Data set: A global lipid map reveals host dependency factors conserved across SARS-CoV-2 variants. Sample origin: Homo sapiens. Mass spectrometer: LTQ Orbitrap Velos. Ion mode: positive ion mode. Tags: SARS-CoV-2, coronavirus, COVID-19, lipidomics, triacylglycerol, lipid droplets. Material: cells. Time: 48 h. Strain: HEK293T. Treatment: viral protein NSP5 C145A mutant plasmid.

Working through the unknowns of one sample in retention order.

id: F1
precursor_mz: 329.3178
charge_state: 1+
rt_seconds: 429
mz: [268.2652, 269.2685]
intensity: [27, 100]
The ion is C19H41N2O2+. This scan alone may not settle the call. Much of the strong signal is not assigned to this ion.

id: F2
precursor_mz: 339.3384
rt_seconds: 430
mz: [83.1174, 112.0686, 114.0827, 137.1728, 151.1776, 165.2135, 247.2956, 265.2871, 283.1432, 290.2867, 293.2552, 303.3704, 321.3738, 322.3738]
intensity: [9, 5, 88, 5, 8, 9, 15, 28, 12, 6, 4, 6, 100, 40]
Best ion formula, uncertain: C21H43N2O+. This scan alone may not settle the call. Much of the strong signal is not assigned to this ion.

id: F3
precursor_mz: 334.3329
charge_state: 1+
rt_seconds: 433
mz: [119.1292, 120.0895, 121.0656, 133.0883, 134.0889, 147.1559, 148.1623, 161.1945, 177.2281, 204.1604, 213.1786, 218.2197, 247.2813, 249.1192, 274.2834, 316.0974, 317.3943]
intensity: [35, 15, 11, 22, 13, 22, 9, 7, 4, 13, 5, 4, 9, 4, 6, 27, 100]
Best ion formula, uncertain: C19H44NO3+. Another ion of the same compound would help confirm this. Much of the strong signal is not assigned to this ion.

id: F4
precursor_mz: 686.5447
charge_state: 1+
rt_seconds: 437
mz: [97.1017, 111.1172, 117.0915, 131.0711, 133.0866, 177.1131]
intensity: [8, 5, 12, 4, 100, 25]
Tentatively CCCCCCCCCCCCCCCOCCOCCOCCOCCOCCOCCOCCOCCOCCOCCO or a related isomer (C35H72O11, [M+NH4]+). Likely class: Organooxygen compounds. Confidence 0.52.
Assigned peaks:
97.1017 C7H13+
111.1172 C8H15+
117.0915 C6H13O2+
131.0711 C6H11O3+
133.0866 C6H13O3+
177.1131 C8H17O4+
Structure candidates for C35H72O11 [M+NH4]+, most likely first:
0.32 CCCCCCCCCCCCCCCOCCOCCOCCOCCOCCOCCOCCOCCOCCOCCO
0.68 something else

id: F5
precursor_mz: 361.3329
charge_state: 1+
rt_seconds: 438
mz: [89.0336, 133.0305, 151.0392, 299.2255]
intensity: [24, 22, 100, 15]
The ion is C21H45O4+. This scan alone may not settle the call.

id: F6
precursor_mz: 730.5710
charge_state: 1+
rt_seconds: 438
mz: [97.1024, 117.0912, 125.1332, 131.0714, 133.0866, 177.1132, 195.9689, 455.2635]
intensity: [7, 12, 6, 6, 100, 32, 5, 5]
Tentatively CCCCCCCCCCCCCCCOCCOCCOCCOCCOCCOCCOCCOCCOCCOCCOCCO or a related isomer (C37H76O12, [M+NH4]+). Confidence 0.52.
Assigned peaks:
97.1024 C7H13+
117.0912 C6H13O2+
125.1332 C9H17+
131.0714 C6H11O3+
133.0866 C6H13O3+
177.1132 C8H17O4+
Structure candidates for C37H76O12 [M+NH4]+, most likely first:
0.33 CCCCCCCCCCCCCCCOCCOCCOCCOCCOCCOCCOCCOCCOCCOCCOCCO
0.67 something else

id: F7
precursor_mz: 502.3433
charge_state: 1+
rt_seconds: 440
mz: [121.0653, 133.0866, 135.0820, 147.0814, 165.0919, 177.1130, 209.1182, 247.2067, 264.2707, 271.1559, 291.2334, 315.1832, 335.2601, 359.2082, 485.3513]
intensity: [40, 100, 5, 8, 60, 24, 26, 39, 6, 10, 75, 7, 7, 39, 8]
Low-mass fragments fit 165.0919 C10H13O2+, 133.0866 C6H13O3+, 121.0653 C8H9O+.

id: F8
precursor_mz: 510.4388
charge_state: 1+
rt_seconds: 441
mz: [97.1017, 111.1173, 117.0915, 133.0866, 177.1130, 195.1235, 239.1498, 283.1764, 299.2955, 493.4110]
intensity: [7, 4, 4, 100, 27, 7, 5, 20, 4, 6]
Tentatively CCCCCCCCCCCCCCCOCCOCCOCCOCCOCCOCCO or a related isomer (C27H56O7, [M+NH4]+). Likely class: Organooxygen compounds. Confidence 0.53.
Assigned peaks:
97.1017 C7H13+
111.1173 C8H15+
117.0915 C6H13O2+
195.1235 C8H19O5+
239.1498 C10H23O6+
283.1764 C12H27O7+
493.4110 C27H57O7+ (loss of NH3)
Structure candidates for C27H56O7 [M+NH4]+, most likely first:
0.27 CCCCCCCCCCCCCCCOCCOCCOCCOCCOCCOCCO
0.73 something else

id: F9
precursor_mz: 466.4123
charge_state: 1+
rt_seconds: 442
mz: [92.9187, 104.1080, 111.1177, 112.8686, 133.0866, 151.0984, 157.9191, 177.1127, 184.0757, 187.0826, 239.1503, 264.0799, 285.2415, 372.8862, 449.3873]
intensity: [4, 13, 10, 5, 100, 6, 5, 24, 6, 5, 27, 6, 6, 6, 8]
Tentatively CCCCCCCCCCCCCCCOCCOCCOCCOCCOCCO or a related isomer (C25H52O6, [M+NH4]+). Confidence 0.53.
Assigned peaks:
111.1177 C8H15+
239.1503 C10H23O6+
449.3873 C25H53O6+ (loss of NH3)
Structure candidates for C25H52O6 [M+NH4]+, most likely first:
0.53 CCCCCCCCCCCCCCCOCCOCCOCCOCCOCCO
0.47 something else

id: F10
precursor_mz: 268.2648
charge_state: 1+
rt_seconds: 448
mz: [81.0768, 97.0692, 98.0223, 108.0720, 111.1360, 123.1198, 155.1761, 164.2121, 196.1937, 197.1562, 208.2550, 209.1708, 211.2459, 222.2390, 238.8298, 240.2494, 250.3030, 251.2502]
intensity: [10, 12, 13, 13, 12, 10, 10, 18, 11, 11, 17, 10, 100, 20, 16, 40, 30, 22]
Best ion formula, uncertain: C17H34NO+. This scan alone may not settle the call. Much of the strong signal is not assigned to this ion.

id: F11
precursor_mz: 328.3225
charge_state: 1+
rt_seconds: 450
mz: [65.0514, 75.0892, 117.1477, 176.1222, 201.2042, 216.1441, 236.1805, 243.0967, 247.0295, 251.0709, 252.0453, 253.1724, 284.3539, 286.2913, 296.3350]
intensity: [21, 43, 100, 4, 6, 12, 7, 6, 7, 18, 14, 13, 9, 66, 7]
The ion is C20H42NO2+. Much of the strong signal is not assigned to this ion.

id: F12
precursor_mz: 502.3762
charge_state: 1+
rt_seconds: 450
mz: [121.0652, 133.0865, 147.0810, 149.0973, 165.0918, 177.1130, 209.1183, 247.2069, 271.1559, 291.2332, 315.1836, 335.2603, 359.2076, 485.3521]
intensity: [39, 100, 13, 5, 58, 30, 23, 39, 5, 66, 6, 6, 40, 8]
Tentatively CCCCCCCCCc1ccc(OCCOCCOCCOCCOCCOCCO)cc1 or a related isomer (C27H48O7, [M+NH4]+). Confidence 0.52.
Assigned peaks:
121.0652 C8H9O+
147.0810 C10H11O+
149.0973 C10H13O+
165.0918 C10H13O2+
209.1183 C12H17O3+
247.2069 C17H27O+
271.1559 C14H23O5+
359.2076 C18H31O7+
Structure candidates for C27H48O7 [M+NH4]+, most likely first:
0.37 CCCCCCCCCc1ccc(OCCOCCOCCOCCOCCOCCO)cc1
0.29 CCCCCCC(C)(C)c1ccc(OCCOCCOCCOCCOCCOCCO)cc1
0.04 CCC(C)CCC(CC)c1ccc(OCCOCCOCCOCCOCCOCCO)cc1
0.30 something else

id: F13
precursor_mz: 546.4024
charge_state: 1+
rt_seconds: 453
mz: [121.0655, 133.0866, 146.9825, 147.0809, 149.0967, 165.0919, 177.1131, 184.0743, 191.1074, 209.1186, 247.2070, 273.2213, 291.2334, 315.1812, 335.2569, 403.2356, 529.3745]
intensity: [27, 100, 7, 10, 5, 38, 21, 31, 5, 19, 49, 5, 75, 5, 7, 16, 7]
Ranked ion formulas (unconfirmed): C29H56NO8+, score 0.84. If C29H56NO8+: fragments: 529.3745 C29H53O8+, 403.2356 C20H35O8+, 315.1812 C16H27O6+, 291.2334 C19H31O2+, 247.2070 C17H27O+, 209.1186 C12H17O3+, 191.1074 C12H15O2+, 165.0919 C10H13O2+, 149.0967 C10H13O+, 147.0809 C10H11O+, 121.0655 C8H9O+.

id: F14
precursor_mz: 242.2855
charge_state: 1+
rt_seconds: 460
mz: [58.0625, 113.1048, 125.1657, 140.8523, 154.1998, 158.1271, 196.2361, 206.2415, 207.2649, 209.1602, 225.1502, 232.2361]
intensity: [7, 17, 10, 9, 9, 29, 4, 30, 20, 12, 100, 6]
Best ion formula, uncertain: C16H36N+. Much of the strong signal is not assigned to this ion.

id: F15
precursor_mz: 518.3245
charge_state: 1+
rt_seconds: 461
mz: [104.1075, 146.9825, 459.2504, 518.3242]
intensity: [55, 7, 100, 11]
Likely the lipid LPC 16:0 (C24H50NO7P, [M+Na]+). Confidence 0.73.
Assigned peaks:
104.1075 C5H14NO+
146.9825 C2H5NaO4P+
459.2504 C21H41NaO7P+ (loss of C3H9N)
518.3242 C24H50NNaO7P+ precursor

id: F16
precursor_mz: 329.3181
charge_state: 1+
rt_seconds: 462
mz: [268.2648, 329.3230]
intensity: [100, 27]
Best ion formula, uncertain: C19H41N2O2+. Confidence 0.89.
Assigned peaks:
268.2648 C17H34NO+ (loss of C2H7NO)
Structure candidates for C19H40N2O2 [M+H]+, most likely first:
0.26 N,N-dimethyl-3-(tetradecanoylamino)propan-1-amine oxide, CCCCCCCCCCCCCC(=O)NCCC[N+](C)(C)[O-]
0.74 something else

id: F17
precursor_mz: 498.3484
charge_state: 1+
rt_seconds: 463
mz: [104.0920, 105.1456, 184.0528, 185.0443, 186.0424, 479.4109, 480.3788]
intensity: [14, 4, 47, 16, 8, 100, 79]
Best ion formula, uncertain: C24H51NO7P+. What was isolated is the M+2 isotope of that ion.

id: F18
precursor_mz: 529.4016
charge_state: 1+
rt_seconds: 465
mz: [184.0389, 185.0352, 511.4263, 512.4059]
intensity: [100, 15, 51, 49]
Best ion formula, uncertain: C32H53N2O4+. This scan alone may not settle the call.

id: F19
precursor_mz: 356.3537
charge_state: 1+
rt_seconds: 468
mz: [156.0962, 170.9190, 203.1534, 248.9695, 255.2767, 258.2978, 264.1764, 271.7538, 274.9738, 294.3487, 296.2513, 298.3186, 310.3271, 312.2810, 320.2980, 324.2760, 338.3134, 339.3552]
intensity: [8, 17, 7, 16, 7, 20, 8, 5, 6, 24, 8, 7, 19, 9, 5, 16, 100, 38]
Best ion formula, uncertain: C22H46NO2+. Much of the strong signal is not assigned to this ion.

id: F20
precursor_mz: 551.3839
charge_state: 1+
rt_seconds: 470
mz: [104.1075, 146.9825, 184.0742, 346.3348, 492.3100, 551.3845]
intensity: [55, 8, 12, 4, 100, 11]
Best ion formula, uncertain: C32H52N2NaO4+. Another ion of the same compound would help confirm this. Confidence 0.76.
Assigned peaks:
104.1075 C5H14NO+
184.0742 C10H11NNaO+
492.3100 C29H43NNaO4+ (loss of C3H9N)
551.3845 C32H52N2NaO4+ precursor

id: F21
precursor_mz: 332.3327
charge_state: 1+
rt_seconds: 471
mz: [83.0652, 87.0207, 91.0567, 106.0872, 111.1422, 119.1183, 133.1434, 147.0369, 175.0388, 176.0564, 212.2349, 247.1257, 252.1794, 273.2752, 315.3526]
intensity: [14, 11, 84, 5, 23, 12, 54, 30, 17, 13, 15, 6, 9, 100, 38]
The ion is C23H42N+. This scan alone may not settle the call. Much of the strong signal is not assigned to this ion.

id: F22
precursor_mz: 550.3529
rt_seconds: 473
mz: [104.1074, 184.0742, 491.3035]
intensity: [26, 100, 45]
C27H53NO8P+; most likely C27H52NO8P as [M+H]+. No structure assigned. Likely class: Glycerophospholipids. Confidence 0.85.
Assigned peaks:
104.1074 C5H14NO+
184.0742 C5H15NO4P+
Structure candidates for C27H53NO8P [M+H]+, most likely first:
0.18 CCCCCCCCC=CCCCCCCCC(=O)OCC(COP(=O)(O)OCC[N+](C)(C)C)OC=O
0.06 CCCCCCCCC=CCCCCCCCC(=O)OC(COC=O)COP(=O)(O)OCC[N+](C)(C)C
0.76 something else

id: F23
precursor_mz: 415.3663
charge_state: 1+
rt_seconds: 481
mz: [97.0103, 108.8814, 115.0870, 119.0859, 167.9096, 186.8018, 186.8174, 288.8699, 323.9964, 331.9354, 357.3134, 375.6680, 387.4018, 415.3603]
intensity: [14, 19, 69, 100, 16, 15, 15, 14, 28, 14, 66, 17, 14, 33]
Low-mass fragments fit 119.0859 C9H11+, 115.0870 C5H11N2O+.

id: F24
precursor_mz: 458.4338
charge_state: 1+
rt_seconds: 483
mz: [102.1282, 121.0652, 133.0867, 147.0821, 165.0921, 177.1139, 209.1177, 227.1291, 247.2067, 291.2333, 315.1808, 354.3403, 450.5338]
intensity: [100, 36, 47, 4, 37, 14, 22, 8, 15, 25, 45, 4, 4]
Low-mass fragments fit 165.0921 C10H13O2+, 133.0867 C6H13O3+, 121.0652 C8H9O+, 102.1282 C6H16N+.

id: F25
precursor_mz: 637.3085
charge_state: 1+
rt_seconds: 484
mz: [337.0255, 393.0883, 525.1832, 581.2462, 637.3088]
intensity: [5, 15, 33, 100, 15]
Ranked ion formulas (unconfirmed): C29H49O15+, score 0.89. The first would be C29H48O15 as [M+H]+. If C29H49O15+: assigned ions: 581.2462 C25H41O15+, 525.1832 C21H33O15+, 393.0883 C11H21O15+, 337.0255 C7H13O15+. Neutral losses: C4H8 to 581.2462.
